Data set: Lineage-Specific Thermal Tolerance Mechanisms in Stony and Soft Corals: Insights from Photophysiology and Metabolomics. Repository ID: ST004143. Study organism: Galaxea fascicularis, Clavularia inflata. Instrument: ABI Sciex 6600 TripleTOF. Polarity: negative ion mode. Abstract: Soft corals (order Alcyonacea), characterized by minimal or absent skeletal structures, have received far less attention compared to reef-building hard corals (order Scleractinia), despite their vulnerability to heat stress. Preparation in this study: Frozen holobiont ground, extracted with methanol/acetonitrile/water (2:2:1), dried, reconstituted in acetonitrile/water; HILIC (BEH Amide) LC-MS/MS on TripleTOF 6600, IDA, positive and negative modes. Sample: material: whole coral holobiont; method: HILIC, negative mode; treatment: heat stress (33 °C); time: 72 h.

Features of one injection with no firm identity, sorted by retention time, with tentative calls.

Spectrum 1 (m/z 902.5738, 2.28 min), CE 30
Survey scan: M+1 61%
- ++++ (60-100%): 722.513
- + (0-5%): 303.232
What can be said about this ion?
Ion formula probably C47H85NO13P-. Confidence 0.83.
Annotated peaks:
  722.513: C41H73NO7P-

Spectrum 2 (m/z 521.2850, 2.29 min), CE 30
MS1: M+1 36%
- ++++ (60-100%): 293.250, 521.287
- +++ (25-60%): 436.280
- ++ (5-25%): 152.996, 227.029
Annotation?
Tentatively the lipid LPG 19:2 (C25H47O9P, [M-H]-). Confidence 0.52.
Annotated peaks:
  521.287: precursor
  436.280: C25H40O6-•
  293.250: C19H33O2-
  152.996: C3H6O5P-

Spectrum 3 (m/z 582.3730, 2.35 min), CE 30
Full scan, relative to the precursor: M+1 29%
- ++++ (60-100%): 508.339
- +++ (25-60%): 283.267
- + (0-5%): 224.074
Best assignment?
Probably LPC 18:0, C26H54NO7P, as [M+CH3COO]-. Confidence 0.80.
Annotated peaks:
  508.339: C25H51NO7P- (loss of C3H6O2)

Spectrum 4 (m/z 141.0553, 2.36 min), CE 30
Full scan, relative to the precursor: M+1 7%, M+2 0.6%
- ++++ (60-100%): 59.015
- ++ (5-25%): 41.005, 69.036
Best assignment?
Likely formula C7H10O3 ([M-H]-, ion C7H9O3-). Confidence 0.87.
Annotated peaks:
  59.015: C2H3O2- (loss of C5H6O)

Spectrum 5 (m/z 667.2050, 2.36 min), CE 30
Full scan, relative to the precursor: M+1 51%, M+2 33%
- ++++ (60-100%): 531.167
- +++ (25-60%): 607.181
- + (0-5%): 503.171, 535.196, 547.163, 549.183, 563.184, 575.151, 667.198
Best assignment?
Ion formula probably C34H35O14-. Confidence 0.57.
Annotated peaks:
  667.198: precursor
  607.181: C32H31O12- (loss of C2H4O2)
  535.196: C30H31O9-
  531.167: C30H27O9-

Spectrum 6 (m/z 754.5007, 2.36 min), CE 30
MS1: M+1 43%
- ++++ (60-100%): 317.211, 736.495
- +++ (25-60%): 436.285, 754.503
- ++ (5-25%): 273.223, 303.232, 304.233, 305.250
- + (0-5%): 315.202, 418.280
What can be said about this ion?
Ion formula probably C41H73NO9P-. Class: Glycerophospholipids. Confidence 0.81.
Annotated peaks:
  754.503: precursor
  736.495: C41H71NO8P- (loss of H2O)
  436.285: C21H43NO6P-
  317.211: C20H29O3-
  305.250: C20H33O2-
  303.232: C20H31O2-
  273.223: C19H29O-

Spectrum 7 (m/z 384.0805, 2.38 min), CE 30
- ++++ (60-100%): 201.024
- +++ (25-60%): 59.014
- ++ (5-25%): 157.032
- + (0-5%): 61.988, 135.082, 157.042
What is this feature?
Low-mass fragments fit 59.014 C2H3O2-. Ranked ion formulas (unconfirmed): C18H17ClF2NO4-, score 0.13.

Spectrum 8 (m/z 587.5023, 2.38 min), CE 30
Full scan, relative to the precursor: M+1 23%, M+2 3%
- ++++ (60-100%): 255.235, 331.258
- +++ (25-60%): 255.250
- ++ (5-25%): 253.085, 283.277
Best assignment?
Composition C38H67O4-; not identified further. A better scan would help confirm this.

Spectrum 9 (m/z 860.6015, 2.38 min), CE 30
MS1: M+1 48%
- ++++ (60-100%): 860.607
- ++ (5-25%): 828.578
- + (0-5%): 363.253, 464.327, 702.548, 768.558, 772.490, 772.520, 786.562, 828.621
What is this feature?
Ion formula probably C46H87NO11P-. Another ion of the same compound would help confirm this. Confidence 0.67.
Annotated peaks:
  860.607: precursor
  828.578: C45H83NO10P- (loss of CH4O)
  786.562: C43H81NO9P- (loss of C3H6O2)
  772.520: C42H77O10P-•
  772.490: C41H73O11P-•
  363.253: C22H35O4-

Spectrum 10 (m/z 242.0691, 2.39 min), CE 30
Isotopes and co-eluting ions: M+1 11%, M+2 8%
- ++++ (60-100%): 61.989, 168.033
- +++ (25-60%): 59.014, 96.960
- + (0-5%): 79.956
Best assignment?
Ion formula probably C7H16NO6S-. Another ion of the same compound would help confirm this. Confidence 0.56.
Annotated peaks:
  168.033: C4H10NO4S- (loss of C3H6O2)
  96.960: HO4S-
  59.014: C2H3O2-

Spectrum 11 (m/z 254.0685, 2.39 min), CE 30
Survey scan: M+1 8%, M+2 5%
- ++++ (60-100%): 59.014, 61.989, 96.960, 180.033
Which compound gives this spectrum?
Ranked ion formulas (unconfirmed): C8H16NO6S-, score 0.59. Under C8H16NO6S-: assigned ions: 180.033 C5H10NO4S-, 96.960 HO4S-, 59.014 C2H3O2-.

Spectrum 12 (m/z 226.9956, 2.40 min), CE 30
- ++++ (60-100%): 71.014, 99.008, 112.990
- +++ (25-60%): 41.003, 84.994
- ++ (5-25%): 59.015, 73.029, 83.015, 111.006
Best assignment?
Ion formula probably C6H8ClO7-. Confidence 0.53.
Annotated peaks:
  99.008: C4H3O3-
  84.994: C3HO3-
  73.029: C3H5O2-
  71.014: C3H3O2-
  59.015: C2H3O2-
  41.003: C2HO-
Chance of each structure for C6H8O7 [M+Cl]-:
  5-[(1S)-1,2-dihydroxyethyl]-3,4,5-trihydroxyfuran-2-one, O=C1OC(O)(C(O)CO)C(O)=C1O: 9%
  O=C1OC(C(O)CO)C(O)=C1OO: 6%
  other: 85%

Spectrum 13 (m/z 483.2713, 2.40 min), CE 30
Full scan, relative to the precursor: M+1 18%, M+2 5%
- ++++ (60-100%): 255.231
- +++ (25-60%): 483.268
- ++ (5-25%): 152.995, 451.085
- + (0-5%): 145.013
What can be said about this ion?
Tentatively the lipid LPG 16:0 (C22H45O9P, [M-H]-). Confidence 0.64.
Annotated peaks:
  483.268: precursor
  255.231: C16H31O2-
  152.995: C3H6O5P-

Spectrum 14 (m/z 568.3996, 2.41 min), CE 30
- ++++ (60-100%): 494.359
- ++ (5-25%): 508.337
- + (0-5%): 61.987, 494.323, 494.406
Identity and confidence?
Likely formula C26H56NO6P ([M+CH3COO]-, ion C28H59NO8P-). Class: Glycerophospholipids. A better scan would help confirm this. Confidence 0.76.
Annotated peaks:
  494.359: C25H53NO6P- (loss of C3H6O2)
  494.323: C24H49NO7P- (loss of C4H10O)

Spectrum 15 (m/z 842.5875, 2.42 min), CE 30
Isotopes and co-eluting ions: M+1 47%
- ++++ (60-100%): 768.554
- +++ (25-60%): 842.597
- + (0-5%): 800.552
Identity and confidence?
Likely formula C44H82NO8P ([M+CH3COO]-, ion C46H85NO10P-). Class: Glycerophospholipids. Confidence 0.89.
Annotated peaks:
  842.597: precursor
  768.554: C43H79NO8P- (loss of C3H6O2)

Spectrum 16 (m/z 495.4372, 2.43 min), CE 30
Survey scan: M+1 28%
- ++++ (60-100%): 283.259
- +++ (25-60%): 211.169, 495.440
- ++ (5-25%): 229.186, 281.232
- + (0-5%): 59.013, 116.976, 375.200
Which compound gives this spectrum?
Ion formula probably C31H59O4-. A better scan would help confirm this. Some main peaks are unassigned, so the spectrum may be mixed.

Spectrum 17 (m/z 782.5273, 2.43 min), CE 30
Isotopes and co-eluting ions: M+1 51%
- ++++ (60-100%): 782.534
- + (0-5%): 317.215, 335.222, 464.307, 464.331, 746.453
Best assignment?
Ion formula probably C43H77NO9P-. Confidence 0.51.
Annotated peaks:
  782.534: precursor
  464.331: C27H47NO3P-
  464.307: C27H45O4P-•
  335.222: C20H31O4-

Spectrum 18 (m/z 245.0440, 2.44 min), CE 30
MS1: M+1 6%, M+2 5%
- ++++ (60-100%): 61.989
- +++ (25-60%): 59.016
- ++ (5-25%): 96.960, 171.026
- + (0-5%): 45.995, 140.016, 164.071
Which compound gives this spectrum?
Ranked ion formulas (unconfirmed): C5H13N2O7S-, score 0.15.

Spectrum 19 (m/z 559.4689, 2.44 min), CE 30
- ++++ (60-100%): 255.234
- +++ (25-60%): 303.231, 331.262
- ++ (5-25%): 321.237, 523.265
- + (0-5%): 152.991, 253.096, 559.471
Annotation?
Composition C36H63O4-; not identified further. A better scan would help confirm this. Confidence 0.97. The spectrum may be mixed.
Annotated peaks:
  559.471: precursor
  331.262: C22H35O2-
  303.231: C20H31O2-
  255.234: C16H31O2-

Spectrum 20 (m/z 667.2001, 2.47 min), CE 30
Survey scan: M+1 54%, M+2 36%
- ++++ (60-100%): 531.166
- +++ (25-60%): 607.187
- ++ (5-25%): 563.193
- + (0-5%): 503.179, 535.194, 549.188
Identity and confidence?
Ion formula probably C34H35O14-. Confidence 0.57.
Annotated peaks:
  563.193: C31H31O10-
  531.166: C30H27O9-
Chance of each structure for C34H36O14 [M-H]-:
  COC(=O)c1c(O)c2c(c(-c3c4c(c(O)c5c(OC)cc(OC)cc35)COC(C)C4O)c1C=C(OC)C(=O)O)C(OC(C)=O)C(C)OC2: 13%
  Dongtinganthracene A, COC(=O)c1c(O)c2c(c(-c3c4c(c(O)c5c(OC)cc(OC)cc35)COC(C)C4OC(C)=O)c1C=C(OC)C(=O)O)C(O)C(C)OC2: 4%
  other: 83%

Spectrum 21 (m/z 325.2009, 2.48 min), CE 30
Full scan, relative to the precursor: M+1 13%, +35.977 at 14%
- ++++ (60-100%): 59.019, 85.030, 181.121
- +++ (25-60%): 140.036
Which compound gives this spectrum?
Ion formula probably C18H29O5-. Some main peaks are unassigned, so the spectrum may be mixed.

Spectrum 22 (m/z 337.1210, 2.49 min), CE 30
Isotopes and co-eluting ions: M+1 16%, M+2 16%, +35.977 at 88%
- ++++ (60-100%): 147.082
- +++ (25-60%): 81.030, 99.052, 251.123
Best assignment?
Tentatively N-acetyl-methionyl-phenylalanine, CSCCC(NC(C)=O)C(=O)NC(Cc1ccccc1)C(=O)O or a related isomer (C16H22N2O4S, [M-H]-). Class: Carboxylic acids and derivatives. A better scan would help confirm this. Confidence 0.54.
Annotated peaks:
  251.123: C13H19N2OS- (loss of C3H2O3)
  147.082: C10H11O-
Chance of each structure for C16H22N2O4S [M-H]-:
  N-acetyl-methionyl-phenylalanine, CSCCC(NC(C)=O)C(=O)NC(Cc1ccccc1)C(=O)O: 54%
  other: 46%

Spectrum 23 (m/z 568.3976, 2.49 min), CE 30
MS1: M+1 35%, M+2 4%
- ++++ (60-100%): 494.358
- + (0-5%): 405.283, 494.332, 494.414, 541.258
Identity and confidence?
Likely formula C26H56NO6P ([M+CH3COO]-, ion C28H59NO8P-). Class: Glycerophospholipids. A better scan would help confirm this. Confidence 0.76.
Annotated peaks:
  494.358: C25H53NO6P- (loss of C3H6O2)

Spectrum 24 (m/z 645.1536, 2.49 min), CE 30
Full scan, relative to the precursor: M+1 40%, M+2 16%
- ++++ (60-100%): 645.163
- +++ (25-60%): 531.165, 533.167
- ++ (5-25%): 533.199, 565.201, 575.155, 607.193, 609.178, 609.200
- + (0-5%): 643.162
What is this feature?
Mass differences fit HCl to 609.178, SO3 to 565.201.

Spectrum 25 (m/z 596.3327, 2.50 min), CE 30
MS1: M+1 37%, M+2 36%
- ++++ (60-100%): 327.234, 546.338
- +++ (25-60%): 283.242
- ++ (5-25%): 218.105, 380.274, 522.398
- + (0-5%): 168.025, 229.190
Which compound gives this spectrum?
Ion formula probably C32H51ClNO7-.

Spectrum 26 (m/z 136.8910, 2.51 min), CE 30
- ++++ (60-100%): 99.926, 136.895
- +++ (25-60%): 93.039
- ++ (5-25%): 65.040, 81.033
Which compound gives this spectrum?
Likely inorganic or metal-containing ion. A better scan would help confirm this. Confidence 0.71.

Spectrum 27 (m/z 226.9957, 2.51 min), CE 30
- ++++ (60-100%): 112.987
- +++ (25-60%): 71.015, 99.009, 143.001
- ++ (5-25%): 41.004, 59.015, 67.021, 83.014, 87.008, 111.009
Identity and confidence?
Likely formula C6H8O7 ([M+Cl]-, ion C6H8ClO7-). Another ion of the same compound would help confirm this. Confidence 0.88.
Annotated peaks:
  111.009: C5H3O3-
  99.009: C4H3O3-
  87.008: C3H3O3-
  83.014: C4H3O2-
  71.015: C3H3O2-
  59.015: C2H3O2-
  41.004: C2HO-

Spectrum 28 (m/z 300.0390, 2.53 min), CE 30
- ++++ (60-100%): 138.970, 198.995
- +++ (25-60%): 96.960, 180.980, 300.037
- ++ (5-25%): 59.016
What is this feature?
Tentatively N-Acetylglucosamine 6-sulfate, CC(=O)NC1C(O)OC(COS(=O)(=O)O)C(O)C1O (C8H15NO9S, [M-H]-). Class: Organooxygen compounds. Confidence 0.60.
Annotated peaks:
  300.037: precursor
  198.995: C7H5NO4S-•
  138.970: C2H3O5S-
  96.960: HO4S-
Chance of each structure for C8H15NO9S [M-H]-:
  N-Acetylglucosamine 6-sulfate, CC(=O)NC1C(O)OC(COS(=O)(=O)O)C(O)C1O: 60%
  N-Acetylgalactosamine 6-sulfate, CC(=O)NC(C=O)C(O)C(O)C(O)COS(=O)(=O)O: 3%
  other: 37%

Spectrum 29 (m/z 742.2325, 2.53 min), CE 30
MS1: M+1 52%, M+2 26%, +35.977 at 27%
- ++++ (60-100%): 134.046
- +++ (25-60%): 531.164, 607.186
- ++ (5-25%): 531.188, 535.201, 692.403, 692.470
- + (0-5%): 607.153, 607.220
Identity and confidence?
Ranked ion formulas (unconfirmed): C36H40NO16-, score 0.28.

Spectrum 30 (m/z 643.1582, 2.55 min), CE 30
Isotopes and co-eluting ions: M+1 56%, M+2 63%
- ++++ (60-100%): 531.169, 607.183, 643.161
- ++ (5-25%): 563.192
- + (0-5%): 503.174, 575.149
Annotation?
Mass differences fit HCl to 607.183, HPO3 to 563.192.

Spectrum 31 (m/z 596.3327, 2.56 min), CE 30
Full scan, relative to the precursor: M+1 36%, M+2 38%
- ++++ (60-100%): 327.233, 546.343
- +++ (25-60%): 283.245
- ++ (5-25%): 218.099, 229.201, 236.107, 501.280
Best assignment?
Tentatively LDGCC 22:6, CCC=CCC=CCC=CCC=CCC=CCC=CCCC(=O)OCC(O)COC(OCC[N+](C)(C)C)C(=O)[O-] or a related isomer (C32H51NO7, [M+Cl]-). Confidence 0.52.
Annotated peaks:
  546.343: C31H48NO7- (loss of CH3Cl)
  501.280: C30H42ClO4- (loss of C2H9NO3)
  327.233: C22H31O2-

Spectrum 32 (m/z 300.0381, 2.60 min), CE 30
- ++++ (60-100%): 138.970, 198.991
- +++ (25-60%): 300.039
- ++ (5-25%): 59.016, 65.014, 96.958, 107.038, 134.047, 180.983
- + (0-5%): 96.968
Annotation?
Tentatively N-Acetylglucosamine 6-sulfate, CC(=O)NC1C(O)OC(COS(=O)(=O)O)C(O)C1O (C8H15NO9S, [M-H]-). Class: Organooxygen compounds. Confidence 0.58.
Annotated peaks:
  300.039: precursor
  198.991: C4H7O7S-
  138.970: C2H3O5S-
  134.047: C4H8NO4-
Chance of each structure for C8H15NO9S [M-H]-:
  N-Acetylglucosamine 6-sulfate, CC(=O)NC1C(O)OC(COS(=O)(=O)O)C(O)C1O: 58%
  N-Acetylgalactosamine 6-sulfate, CC(=O)NC(C=O)C(O)C(O)C(O)COS(=O)(=O)O: 3%
  other: 39%

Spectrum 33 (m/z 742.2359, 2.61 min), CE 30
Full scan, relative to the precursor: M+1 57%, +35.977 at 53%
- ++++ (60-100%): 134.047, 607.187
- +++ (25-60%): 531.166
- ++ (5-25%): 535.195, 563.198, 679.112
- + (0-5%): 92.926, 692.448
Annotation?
Ranked ion formulas (unconfirmed): C36H40NO16-, score 0.24.

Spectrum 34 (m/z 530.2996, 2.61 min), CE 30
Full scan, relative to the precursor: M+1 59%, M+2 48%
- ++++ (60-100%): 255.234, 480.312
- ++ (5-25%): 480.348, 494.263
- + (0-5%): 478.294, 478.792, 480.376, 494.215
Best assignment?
Unknown.
